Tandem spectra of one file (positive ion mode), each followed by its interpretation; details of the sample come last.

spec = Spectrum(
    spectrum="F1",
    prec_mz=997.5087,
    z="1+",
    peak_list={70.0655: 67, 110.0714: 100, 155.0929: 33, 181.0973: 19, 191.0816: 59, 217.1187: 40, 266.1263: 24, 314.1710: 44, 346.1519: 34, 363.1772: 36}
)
Ion C46H69N12O13+, likely [M+H]+ of C46H68N12O13; structure open. tR 243 s.
Peak assignments: 70.0655: C4H8N+; 110.0714: C5H8N3+; 155.0929: C6H11N4O+; 181.0973: C9H13N2O2+; 191.0816: C10H11N2O2+; 217.1187: C9H17N2O4+; 266.1263: C13H18N2O4+•; 314.1710: C14H24N3O5+

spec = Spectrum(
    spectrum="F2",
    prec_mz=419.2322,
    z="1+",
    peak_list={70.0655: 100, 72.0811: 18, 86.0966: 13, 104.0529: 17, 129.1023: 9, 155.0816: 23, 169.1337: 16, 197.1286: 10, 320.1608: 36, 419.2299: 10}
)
Ion C18H35N4O5S+, likely [M+H]+ of C18H34N4O5S; structure open. This scan alone may not settle the call. tR 246 s.
Chance of each structure for C18H34N4O5S [M+H]+: CSCCC(N)C(=O)NC(CC(C)C)C(=O)NCC(=O)NC(C(=O)O)C(C)C (in silico): 0.07; CCC(C)C(NC(=O)C(N)CCSC)C(=O)NCC(=O)NC(C(=O)O)C(C)C (in silico): 0.05; not listed: 0.88
Peak assignments: 70.0655: C4H8N+; 72.0811: C4H10N+; 86.0966: C5H12N+; 104.0529: C4H10NS+; 129.1023: C6H13N2O+; 155.0816: C7H11N2O2+; 169.1337: C9H17N2O+; 197.1286: C10H17N2O2+; 419.2299: C18H35N4O5S+ (precursor)

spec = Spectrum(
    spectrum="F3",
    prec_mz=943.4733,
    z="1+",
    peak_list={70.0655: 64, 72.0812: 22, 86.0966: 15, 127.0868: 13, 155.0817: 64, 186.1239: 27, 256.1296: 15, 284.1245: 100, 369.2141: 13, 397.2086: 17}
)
Tentative composition C40H67N10O16+. tR 247 s.
Peak assignments: 70.0655: C4H8N+; 72.0812: C4H10N+; 86.0966: C5H12N+; 127.0868: C6H11N2O+; 155.0817: C7H11N2O2+; 186.1239: C8H16N3O2+; 256.1296: C11H18N3O4+

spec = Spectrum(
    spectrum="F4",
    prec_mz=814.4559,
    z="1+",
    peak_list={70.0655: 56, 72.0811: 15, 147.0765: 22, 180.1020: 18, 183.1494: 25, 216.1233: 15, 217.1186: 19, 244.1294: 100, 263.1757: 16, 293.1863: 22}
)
Fragments with one fitting formula: 147.0765 C5H11N2O3+, 72.0811 C4H10N+, 70.0655 C4H8N+. tR 248 s.

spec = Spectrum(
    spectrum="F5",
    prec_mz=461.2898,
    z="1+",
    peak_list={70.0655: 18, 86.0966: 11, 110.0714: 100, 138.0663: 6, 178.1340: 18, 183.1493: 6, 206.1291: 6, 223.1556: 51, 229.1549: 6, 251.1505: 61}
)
Fragments with one fitting formula: 138.0663 C6H8N3O+, 110.0714 C5H8N3+, 86.0966 C5H12N+, 70.0655 C4H8N+. tR 249 s.

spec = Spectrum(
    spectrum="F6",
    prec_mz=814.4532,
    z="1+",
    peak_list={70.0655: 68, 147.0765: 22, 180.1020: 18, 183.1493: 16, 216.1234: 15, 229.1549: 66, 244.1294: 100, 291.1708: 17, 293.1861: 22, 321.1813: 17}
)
Fragments with one fitting formula: 147.0765 C5H11N2O3+, 70.0655 C4H8N+. tR 250 s.

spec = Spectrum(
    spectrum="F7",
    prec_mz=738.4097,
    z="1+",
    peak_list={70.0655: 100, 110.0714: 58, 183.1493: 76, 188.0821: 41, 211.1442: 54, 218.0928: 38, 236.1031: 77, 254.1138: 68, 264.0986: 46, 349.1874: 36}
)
Fragments with one fitting formula: 110.0714 C5H8N3+, 70.0655 C4H8N+. tR 250 s.

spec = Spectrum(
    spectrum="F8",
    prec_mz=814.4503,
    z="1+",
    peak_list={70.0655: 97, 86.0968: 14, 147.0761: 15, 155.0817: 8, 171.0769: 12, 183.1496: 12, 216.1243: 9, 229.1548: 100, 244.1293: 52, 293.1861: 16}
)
Fragments with one fitting formula: 171.0769 C7H11N2O3+, 155.0817 C7H11N2O2+, 147.0761 C5H11N2O3+, 86.0968 C5H12N+, 70.0655 C4H8N+. tR 252 s.

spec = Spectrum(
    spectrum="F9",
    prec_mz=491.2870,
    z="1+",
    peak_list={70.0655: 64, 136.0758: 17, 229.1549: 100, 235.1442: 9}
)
Tentative composition C25H39N4O6+. tR 254 s.
Peak assignments: 70.0655: C4H8N+; 136.0758: C8H10NO+; 229.1549: C11H21N2O3+; 235.1442: C13H19N2O2+

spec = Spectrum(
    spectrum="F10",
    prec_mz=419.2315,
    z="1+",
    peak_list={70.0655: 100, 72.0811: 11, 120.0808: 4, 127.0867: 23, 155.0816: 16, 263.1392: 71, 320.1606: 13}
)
Fragments with one fitting formula: 155.0816 C7H11N2O2+, 127.0867 C6H11N2O+, 72.0811 C4H10N+, 70.0655 C4H8N+. tR 256 s.

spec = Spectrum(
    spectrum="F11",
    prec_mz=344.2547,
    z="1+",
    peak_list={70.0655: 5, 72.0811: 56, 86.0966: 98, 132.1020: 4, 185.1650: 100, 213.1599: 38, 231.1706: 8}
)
[M+H]+ of C17H33N3O4; a weak lead is Val-Leu-Ile, CCC(C)C(NC(=O)C(CC(C)C)NC(=O)C(N)C(C)C)C(=O)O or something close to it. tR 256 s.
Chance of each structure for C17H33N3O4 [M+H]+: Val-Ile-Ile, CCC(C)C(NC(=O)C(NC(=O)C(N)C(C)C)C(C)CC)C(=O)O: 0.06; Val-Ile-Leu, CCC(C)C(NC(=O)C(N)C(C)C)C(=O)NC(CC(C)C)C(=O)O: 0.04; Val-Leu-Ile, CCC(C)C(NC(=O)C(CC(C)C)NC(=O)C(N)C(C)C)C(=O)O: 0.03; not listed: 0.87
Peak assignments: 70.0655: C4H8N+; 72.0811: C4H10N+; 86.0966: C5H12N+; 132.1020: C6H14NO2+; 185.1650: C10H21N2O+; 213.1599: C11H21N2O2+; 231.1706: C11H23N2O3+

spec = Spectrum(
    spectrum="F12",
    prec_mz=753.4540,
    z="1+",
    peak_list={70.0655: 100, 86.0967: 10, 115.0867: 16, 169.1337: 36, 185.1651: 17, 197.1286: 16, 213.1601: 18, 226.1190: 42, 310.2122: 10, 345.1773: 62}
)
Fragments with one fitting formula: 169.1337 C9H17N2O+, 115.0867 C5H11N2O+, 86.0967 C5H12N+, 70.0655 C4H8N+. tR 260 s.

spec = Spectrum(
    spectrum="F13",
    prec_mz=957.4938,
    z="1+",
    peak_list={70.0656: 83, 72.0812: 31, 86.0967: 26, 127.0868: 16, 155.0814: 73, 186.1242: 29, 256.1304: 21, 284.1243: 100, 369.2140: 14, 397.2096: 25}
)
Tentative composition C41H69N10O16+. tR 262 s.
Peak assignments: 70.0656: C4H8N+; 72.0812: C4H10N+; 86.0967: C5H12N+; 127.0868: C6H11N2O+; 155.0814: C7H11N2O2+; 186.1242: C8H16N3O2+; 284.1243: C12H18N3O5+

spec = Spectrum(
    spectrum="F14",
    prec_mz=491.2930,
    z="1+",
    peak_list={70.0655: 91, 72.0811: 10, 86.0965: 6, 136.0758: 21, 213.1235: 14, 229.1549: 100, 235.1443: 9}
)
Fragments with one fitting formula: 136.0758 C8H10NO+, 86.0965 C5H12N+, 72.0811 C4H10N+, 70.0655 C4H8N+. tR 262 s.

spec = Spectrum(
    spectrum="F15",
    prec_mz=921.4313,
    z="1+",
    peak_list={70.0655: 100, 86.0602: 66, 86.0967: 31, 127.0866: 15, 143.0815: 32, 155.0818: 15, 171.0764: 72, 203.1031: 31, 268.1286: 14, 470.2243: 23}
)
Fragments with one fitting formula: 171.0764 C7H11N2O3+, 155.0818 C7H11N2O2+, 143.0815 C6H11N2O2+, 127.0866 C6H11N2O+, 86.0967 C5H12N+, 86.0602 C4H8NO+, 70.0655 C4H8N+. tR 266 s.

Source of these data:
Organism or sample type: Bacteroides thetaiotaomicron
Instrument: Q Exactive
Preparation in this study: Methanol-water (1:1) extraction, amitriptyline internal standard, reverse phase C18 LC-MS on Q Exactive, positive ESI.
Dose: 10 uL
Medium: diluted BHI
Method: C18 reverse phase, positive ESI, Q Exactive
Extract: methanol-water (1:1)
Strain: VPI-5482
Treatment: IQ
Material: culture supernatant
Setting: anaerobic
Time: 6 h
Data set: Bacteroides thetaiotaomicron
